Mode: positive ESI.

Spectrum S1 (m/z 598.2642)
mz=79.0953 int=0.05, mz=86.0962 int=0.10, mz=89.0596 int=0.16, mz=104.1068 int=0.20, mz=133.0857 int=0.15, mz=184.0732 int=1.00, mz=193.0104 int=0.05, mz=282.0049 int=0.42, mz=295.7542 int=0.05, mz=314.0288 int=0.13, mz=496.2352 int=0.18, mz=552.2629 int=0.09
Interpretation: By mass alone: 133.0857 C6H13O3+, 104.1068 C5H14NO+, 89.0596 C4H9O2+, 86.0962 C5H12N+. No formula scored well. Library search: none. Retention 16.0 min.

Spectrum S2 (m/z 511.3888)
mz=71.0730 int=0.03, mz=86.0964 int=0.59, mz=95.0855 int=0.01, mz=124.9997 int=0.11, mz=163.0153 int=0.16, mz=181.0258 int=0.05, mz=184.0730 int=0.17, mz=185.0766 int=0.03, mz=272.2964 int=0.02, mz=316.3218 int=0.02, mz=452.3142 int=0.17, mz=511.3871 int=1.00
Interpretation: Mass differences fit C3H9N to 452.3142. By mass alone: 86.0964 C5H12N+. No formula scored well. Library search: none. Retention 16.1 min.

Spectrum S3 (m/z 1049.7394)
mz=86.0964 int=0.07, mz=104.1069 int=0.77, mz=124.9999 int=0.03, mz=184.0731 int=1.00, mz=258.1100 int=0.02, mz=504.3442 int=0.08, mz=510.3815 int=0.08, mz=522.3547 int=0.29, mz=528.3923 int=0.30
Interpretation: By mass alone: 104.1069 C5H14NO+, 86.0964 C5H12N+. No formula scored well. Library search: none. Retention 16.1 min.

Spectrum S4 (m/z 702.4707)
mz=86.0961 int=0.03, mz=89.0593 int=0.04, mz=133.0856 int=0.03, mz=184.0731 int=1.00 [C5H15NO4P+], mz=270.3160 int=0.24, mz=702.4753 int=0.03 [C37H69NO9P+ (precursor)]
Interpretation: Best ion formula, uncertain: C37H69NO9P+. Retention 16.5 min.

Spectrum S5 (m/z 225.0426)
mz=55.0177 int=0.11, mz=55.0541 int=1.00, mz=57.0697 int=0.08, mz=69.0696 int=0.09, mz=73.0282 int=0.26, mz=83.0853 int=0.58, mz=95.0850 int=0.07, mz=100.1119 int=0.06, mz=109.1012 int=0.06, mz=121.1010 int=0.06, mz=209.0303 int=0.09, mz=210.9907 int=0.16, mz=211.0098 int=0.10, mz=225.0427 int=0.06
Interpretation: By mass alone: 83.0853 C6H11+, 73.0282 C3H5O2+, 69.0696 C5H9+, 57.0697 C4H9+, 55.0541 C4H7+, 55.0177 C3H3O+. Tentative formulas, best first: C7H13O6S+ (61% of fragment height). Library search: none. Retention 16.5 min.

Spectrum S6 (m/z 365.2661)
mz=57.0699 int=0.06 [C4H9+], mz=69.0698 int=0.05 [C5H9+], mz=70.0804 int=0.04, mz=71.0851 int=0.05 [C5H11+], mz=83.0099 int=0.07 [C2H4NaO2+], mz=95.0854 int=0.08 [C7H11+], mz=109.1008 int=0.07 [C8H13+], mz=197.0572 int=0.06, mz=225.0405 int=0.05, mz=305.2456 int=0.13 [C20H33O2+], mz=309.1982 int=0.21, mz=365.2652 int=1.00 [C20H38NaO4+ (precursor)]
Interpretation: Ion formula C20H38NaO4+; adduct and structure open. This ion alone may not settle the call. Retention 16.5 min.

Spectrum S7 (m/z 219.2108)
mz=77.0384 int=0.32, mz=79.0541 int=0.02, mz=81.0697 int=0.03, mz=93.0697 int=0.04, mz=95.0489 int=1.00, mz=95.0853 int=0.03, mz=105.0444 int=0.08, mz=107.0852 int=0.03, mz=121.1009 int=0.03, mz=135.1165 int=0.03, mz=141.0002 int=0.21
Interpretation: Ion formula C16H27+; adduct and structure open. This ion alone may not settle the call. Much of the strong signal is not assigned to this ion. Retention 16.5 min.

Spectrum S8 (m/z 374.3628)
mz=56.0494 int=0.05 [C3H6N+], mz=57.0698 int=0.04 [C4H9+], mz=58.0652 int=0.04 [C3H8N+], mz=73.0466 int=0.11, mz=74.0598 int=0.07 [C3H8NO+], mz=88.0754 int=0.04 [C4H10NO+], mz=91.0569 int=0.08, mz=118.0861 int=0.05 [C5H12NO2+], mz=122.0806 int=0.17 [C4H12NO3+], mz=286.0084 int=0.06, mz=326.3411 int=0.29 [C21H44NO+], mz=328.2328 int=0.03, mz=356.0713 int=0.04, mz=374.3620 int=1.00 [C22H48NO3+ (precursor)]
Interpretation: Best ion formula, uncertain: C22H48NO3+. Retention 16.6 min.

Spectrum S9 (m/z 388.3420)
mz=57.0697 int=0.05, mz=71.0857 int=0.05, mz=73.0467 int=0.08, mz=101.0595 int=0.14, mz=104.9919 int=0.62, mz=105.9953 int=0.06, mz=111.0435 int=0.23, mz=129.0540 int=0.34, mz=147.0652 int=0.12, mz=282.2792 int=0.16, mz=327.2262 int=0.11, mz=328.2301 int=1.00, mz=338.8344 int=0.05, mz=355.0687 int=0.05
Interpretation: Best ion formula, uncertain: C22H46NO4+. The call may need more than this one scan. Much of the strong signal is not assigned to this ion. Retention 16.7 min.

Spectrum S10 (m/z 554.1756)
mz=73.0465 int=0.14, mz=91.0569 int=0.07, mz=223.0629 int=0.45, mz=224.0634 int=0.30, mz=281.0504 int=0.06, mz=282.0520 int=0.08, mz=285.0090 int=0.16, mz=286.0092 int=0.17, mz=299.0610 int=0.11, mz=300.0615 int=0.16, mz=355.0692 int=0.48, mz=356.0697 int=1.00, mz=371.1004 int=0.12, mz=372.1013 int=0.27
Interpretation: Likely siloxane background ion. Retention 16.8 min.

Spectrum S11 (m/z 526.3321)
mz=86.0962 int=0.03, mz=89.0594 int=0.03, mz=102.1274 int=0.03, mz=104.1067 int=0.04, mz=133.0856 int=0.03, mz=184.0731 int=1.00 [C5H15NO4P+], mz=185.0764 int=0.41, mz=186.0776 int=0.27, mz=466.3132 int=0.04, mz=526.3383 int=0.06
Interpretation: Best ion formula, uncertain: C25H53NO6PS+. Likely class: Glycerophospholipids. Retention 16.9 min.

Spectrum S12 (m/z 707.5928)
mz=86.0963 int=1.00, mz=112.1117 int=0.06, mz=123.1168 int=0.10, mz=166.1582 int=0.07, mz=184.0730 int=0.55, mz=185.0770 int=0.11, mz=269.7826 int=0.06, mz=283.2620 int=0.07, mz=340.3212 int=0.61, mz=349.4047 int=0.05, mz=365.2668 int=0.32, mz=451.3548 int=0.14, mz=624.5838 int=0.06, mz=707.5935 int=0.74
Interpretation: By mass alone: 166.1582 C11H20N+, 123.1168 C9H15+, 112.1117 C7H14N+, 86.0963 C5H12N+. No formula scored well. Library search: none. Retention 16.9 min.

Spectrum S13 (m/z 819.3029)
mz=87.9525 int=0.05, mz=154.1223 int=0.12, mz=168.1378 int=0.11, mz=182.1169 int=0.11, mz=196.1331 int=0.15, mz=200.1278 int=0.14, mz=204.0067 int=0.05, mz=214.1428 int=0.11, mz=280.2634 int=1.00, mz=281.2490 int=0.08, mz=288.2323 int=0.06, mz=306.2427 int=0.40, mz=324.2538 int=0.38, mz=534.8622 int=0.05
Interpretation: By mass alone: 168.1378 C10H18NO+, 154.1223 C9H16NO+. No formula scored well. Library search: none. Retention 17.1 min.

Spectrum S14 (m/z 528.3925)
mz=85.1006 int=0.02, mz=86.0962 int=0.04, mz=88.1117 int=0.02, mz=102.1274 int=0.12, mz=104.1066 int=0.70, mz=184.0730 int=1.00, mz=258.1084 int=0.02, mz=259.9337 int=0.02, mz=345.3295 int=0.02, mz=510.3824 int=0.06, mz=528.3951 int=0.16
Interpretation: By mass alone: 104.1066 C5H14NO+, 102.1274 C6H16N+. No formula scored well. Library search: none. Retention 17.1 min.

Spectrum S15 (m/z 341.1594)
mz=57.0333 int=0.12 [C3H5O+], mz=57.0697 int=0.45 [C4H9+], mz=67.0540 int=0.09 [C5H7+], mz=69.0696 int=0.11 [C5H9+], mz=71.0853 int=0.34 [C5H11+], mz=73.0466 int=1.00, mz=81.0696 int=0.18 [C6H9+], mz=83.0852 int=0.12 [C6H11+], mz=85.1008 int=0.20 [C6H13+], mz=91.0570 int=0.67, mz=95.0852 int=0.26 [C7H11+], mz=97.1008 int=0.15 [C7H13+], mz=99.0437 int=0.74 [C5H7O2+], mz=109.1009 int=0.15 [C8H13+]
Interpretation: Best ion formula, uncertain: C17H25O7+. This ion alone may not settle the call. Retention 17.1 min.

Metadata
Organism: Homo sapiens
MS platform: Orbitrap Eclipse
Material: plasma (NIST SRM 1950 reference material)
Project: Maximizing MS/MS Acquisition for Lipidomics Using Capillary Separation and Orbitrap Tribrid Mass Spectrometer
